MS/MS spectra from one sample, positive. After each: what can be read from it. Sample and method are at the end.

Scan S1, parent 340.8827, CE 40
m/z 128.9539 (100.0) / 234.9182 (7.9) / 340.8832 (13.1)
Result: Reads as inorganic or metal-containing ion. (p = 0.80). Eluted at 16.4 min.

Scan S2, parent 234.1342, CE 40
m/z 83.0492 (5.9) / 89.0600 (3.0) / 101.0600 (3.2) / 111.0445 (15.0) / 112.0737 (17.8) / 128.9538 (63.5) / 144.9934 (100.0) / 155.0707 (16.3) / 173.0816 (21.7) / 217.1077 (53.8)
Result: Ion formula C10H20NO5+; adduct and structure open. The spectrum may be mixed. Eluted at 16.4 min.

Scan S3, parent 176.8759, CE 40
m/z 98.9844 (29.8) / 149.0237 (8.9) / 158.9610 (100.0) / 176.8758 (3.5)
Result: Reads as inorganic or metal-containing ion. (p = 0.80) The spectrum may be mixed. Eluted at 16.4 min.

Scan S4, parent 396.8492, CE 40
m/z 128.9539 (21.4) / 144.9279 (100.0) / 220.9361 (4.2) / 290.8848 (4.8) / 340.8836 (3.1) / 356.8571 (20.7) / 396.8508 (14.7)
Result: Reads as inorganic or metal-containing ion. (p = 0.80). Eluted at 16.4 min.

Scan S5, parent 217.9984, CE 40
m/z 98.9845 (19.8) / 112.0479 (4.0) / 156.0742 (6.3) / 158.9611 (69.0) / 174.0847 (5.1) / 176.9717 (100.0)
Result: Tentative composition C3H10NO6P2+. (p = 0.68). Eluted at 16.4 min.
Peak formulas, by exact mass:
176.9717 = CH7O6P2+ (C2H3N lost)
158.9611 = CH5O5P2+ (C2H5NO lost)

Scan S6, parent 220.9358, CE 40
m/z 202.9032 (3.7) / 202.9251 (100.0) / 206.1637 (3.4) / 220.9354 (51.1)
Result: Neutral losses: H2O to 202.9251. No confident formula. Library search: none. Eluted at 16.4 min.

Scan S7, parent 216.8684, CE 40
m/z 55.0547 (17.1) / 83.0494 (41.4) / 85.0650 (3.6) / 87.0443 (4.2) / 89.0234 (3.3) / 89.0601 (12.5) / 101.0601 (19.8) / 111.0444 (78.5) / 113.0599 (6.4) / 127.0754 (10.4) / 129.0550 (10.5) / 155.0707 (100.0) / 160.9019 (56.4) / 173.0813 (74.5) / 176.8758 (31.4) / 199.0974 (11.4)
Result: No confident formula. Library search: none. The spectrum may be mixed. Eluted at 16.4 min.

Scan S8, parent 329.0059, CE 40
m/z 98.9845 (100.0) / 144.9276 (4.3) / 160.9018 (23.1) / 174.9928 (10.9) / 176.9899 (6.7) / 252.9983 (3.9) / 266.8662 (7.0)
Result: Tentative composition C9H19Cl3O4P+. The selected precursor is its M+2 isotope peak. (p = 0.86). Eluted at 16.4 min.

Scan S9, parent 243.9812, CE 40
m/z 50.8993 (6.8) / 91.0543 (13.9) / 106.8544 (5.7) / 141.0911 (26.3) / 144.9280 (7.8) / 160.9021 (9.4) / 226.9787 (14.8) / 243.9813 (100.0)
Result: Reads as inorganic or metal-containing ion. (p = 0.65). Eluted at 16.4 min.

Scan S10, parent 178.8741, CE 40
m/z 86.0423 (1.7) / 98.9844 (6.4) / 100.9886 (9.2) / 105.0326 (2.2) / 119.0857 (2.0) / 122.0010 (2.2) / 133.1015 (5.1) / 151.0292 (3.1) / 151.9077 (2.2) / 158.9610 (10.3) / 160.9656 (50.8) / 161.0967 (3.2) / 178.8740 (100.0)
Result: Reads as inorganic or metal-containing ion. (p = 0.80). Eluted at 16.4 min.

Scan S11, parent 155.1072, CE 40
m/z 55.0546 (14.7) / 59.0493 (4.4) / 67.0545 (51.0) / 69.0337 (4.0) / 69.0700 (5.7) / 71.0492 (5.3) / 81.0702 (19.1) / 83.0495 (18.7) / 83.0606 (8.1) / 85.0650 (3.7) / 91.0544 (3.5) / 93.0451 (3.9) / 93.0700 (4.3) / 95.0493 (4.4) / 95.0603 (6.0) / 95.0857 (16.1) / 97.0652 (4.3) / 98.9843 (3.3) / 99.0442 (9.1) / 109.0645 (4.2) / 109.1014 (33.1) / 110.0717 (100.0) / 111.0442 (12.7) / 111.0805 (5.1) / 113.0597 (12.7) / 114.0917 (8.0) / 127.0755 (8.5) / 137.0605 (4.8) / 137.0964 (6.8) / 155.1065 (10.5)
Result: Likely formula C9H14O2 ([M+H]+, ion C9H15O2+). (p = 0.86). Eluted at 16.5 min.
Ranked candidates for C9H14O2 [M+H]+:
5-pentyl-3H-furan-2-one, CCCCCC1=CCC(=O)O1 6%
not listed 94%
Peak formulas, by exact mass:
155.1065 = precursor
137.0964 = C9H13O+ (H2O lost)
127.0755 = C7H11O2+ (C2H4 lost)
113.0597 = C6H9O2+ (C3H6 lost)
111.0805 = C7H11O+ (C2H4O lost)
111.0442 = C6H7O2+ (C3H8 lost)
109.1014 = C8H13+ (CH2O2 lost)
109.0645 = C7H9O+ (C2H6O lost)
99.0442 = C5H7O2+ (C4H8 lost)
97.0652 = C6H9O+ (C3H6O lost)
95.0857 = C7H11+ (C2H4O2 lost)
95.0493 = C6H7O+ (C3H8O lost)
93.0700 = C7H9+ (C2H6O2 lost)
83.0495 = C5H7O+ (C4H8O lost)
81.0702 = C6H9+ (C3H6O2 lost)
71.0492 = C4H7O+ (C5H8O lost)
69.0700 = C5H9+ (C4H6O2 lost)
69.0337 = C4H5O+ (C5H10O lost)
67.0545 = C5H7+ (C4H8O2 lost)
59.0493 = C3H7O+ (C6H8O lost)
55.0546 = C4H7+

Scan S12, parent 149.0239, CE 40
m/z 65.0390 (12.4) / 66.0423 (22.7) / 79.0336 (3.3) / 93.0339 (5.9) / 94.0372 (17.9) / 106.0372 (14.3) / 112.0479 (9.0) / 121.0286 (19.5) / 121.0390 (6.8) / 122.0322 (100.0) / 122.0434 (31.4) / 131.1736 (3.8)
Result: Tentative composition C8H5O3+. Some main peaks are unassigned, so the spectrum may be mixed. Eluted at 16.5 min.

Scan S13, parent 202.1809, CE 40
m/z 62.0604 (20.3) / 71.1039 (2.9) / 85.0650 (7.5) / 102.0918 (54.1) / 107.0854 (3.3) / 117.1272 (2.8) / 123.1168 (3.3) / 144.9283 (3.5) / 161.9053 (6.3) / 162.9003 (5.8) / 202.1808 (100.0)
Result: Tentatively 4-Hydroxy-1-(2-hydroxyethyl)-2,2,6,6-tetramethylpiperidine, CC1(C)CC(O)CC(C)(C)N1CCO or a related isomer (C11H23NO2, [M+H]+). Class: Piperidines. (p = 0.51). Eluted at 16.5 min.
Ranked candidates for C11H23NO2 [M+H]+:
4-Hydroxy-1-(2-hydroxyethyl)-2,2,6,6-tetramethylpiperidine, CC1(C)CC(O)CC(C)(C)N1CCO 38%
1-(2-hydroxyethyl)-2,2,5,6-tetramethylpiperidin-4-ol, CC1C(O)CC(C)(C)N(CCO)C1C 4%
1-(2-hydroxyethyl)-2,2,5,5-tetramethylpiperidin-4-ol, CC1(C)CN(CCO)C(C)(C)CC1O 4%
not listed 54%
Peak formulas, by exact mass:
202.1808 = precursor
123.1168 = C9H15+ (C2H9NO2 lost)
117.1272 = C7H17O+ (C4H7NO lost)
107.0854 = C8H11+ (C3H13NO2 lost)
102.0918 = C5H12NO+
85.0650 = C5H9O+
62.0604 = C2H8NO+

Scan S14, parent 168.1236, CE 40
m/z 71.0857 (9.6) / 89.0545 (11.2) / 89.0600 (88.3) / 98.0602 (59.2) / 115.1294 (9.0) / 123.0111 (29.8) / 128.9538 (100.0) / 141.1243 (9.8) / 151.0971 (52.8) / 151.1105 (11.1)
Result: Ion formula C6H18NO4+; adduct and structure open. This scan alone may not settle the call. (p = 0.98). Eluted at 16.5 min.
Peak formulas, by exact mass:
151.0971 = C6H15O4+ (NH3 lost)
89.0600 = C4H9O2+ (C2H9NO2 lost)
71.0857 = C5H11+ (CH7NO4 lost)

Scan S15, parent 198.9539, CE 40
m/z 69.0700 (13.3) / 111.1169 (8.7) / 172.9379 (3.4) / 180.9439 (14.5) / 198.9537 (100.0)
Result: Likely Medronic acid, O=P(O)(O)CP(=O)(O)O (CH6O6P2, [M+Na]+). Eluted at 16.5 min.

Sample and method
MS platform: Thermo Q Exactive HF-X Orbitrap
Run type: pooled QC
Method: positive ion data-dependent MS/MS
Run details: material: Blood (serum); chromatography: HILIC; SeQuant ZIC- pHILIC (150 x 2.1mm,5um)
Title: Aromatic Microbial Metabolite Hippuric Acid Potentiates Pro-Inflammatory Responses in Macrophages through TLR-MyD88 Signaling and Lipid Remodeling - Non-targeted metabolomics of C57BL/6 mice infected with Escherichia coli
